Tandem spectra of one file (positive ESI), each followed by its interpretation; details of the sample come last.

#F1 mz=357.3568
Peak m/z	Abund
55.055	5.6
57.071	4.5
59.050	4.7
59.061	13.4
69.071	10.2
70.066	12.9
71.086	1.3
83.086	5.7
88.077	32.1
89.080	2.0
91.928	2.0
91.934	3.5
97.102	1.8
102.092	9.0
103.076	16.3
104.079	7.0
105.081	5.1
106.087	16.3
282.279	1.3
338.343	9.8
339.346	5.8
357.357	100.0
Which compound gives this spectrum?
Mass differences fit H2O to 339.346. Small ions: 106.087 C4H12NO2+, 88.077 C4H10NO+, 59.061 C2H7N2+. Elutes at 240 s.

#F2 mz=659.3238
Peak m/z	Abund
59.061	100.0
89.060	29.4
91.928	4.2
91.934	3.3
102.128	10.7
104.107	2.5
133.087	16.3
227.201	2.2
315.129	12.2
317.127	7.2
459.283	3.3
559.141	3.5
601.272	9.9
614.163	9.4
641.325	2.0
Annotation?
Small ions: 102.128 C6H16N+, 89.060 C4H9O2+, 59.061 C2H7N2+. Possible markers: 89.060 (polyethylene glycol unit). Elutes at 239 s.

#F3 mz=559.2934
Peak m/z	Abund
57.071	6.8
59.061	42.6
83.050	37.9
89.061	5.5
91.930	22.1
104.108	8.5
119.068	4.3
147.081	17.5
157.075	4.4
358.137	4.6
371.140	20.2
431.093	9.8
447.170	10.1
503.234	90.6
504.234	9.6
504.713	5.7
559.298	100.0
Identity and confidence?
Mass differences fit C4H8 to 503.234. Small ions: 104.108 C5H14NO+, 59.061 C2H7N2+, 57.071 C4H9+. Elutes at 237 s.

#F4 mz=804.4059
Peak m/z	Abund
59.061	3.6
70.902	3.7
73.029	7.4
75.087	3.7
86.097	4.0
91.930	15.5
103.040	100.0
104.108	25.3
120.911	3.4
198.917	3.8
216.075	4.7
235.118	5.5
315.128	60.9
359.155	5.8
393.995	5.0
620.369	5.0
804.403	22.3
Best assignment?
Small ions: 104.108 C5H14NO+, 103.040 C4H7O3+, 73.029 C3H5O2+. Possible markers: 104.108 (choline). Elutes at 237 s.

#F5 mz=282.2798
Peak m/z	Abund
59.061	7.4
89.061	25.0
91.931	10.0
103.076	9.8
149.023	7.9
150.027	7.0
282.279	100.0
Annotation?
Ion formula probably C18H36NO+. Elutes at 240 s.

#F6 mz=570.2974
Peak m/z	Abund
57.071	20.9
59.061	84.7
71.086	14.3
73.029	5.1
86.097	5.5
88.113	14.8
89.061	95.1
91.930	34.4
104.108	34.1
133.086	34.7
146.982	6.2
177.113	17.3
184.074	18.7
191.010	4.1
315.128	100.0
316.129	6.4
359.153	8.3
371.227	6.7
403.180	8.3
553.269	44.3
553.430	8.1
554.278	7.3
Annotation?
Small ions: 104.108 C5H14NO+, 89.061 C4H9O2+, 59.061 C2H7N2+. Possible markers: 104.108 (choline), 89.061 (polyethylene glycol unit). Elutes at 240 s.

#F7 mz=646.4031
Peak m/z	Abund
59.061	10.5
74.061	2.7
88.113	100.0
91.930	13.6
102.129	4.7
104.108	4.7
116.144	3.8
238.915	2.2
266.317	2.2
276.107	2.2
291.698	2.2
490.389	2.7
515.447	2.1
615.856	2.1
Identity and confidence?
Small ions: 88.113 C5H14N+, 59.061 C2H7N2+. Elutes at 237 s.

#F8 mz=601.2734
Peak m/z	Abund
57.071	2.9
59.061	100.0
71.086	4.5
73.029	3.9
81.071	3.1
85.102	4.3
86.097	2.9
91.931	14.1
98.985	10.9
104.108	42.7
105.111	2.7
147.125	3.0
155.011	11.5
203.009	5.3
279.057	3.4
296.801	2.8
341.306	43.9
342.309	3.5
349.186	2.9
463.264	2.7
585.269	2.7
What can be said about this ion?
Small ions: 104.108 C5H14NO+, 59.061 C2H7N2+. Possible markers: 104.108 (choline). Elutes at 240 s.

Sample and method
Species: Homo sapiens
MS platform: Q-Exactive
Preparation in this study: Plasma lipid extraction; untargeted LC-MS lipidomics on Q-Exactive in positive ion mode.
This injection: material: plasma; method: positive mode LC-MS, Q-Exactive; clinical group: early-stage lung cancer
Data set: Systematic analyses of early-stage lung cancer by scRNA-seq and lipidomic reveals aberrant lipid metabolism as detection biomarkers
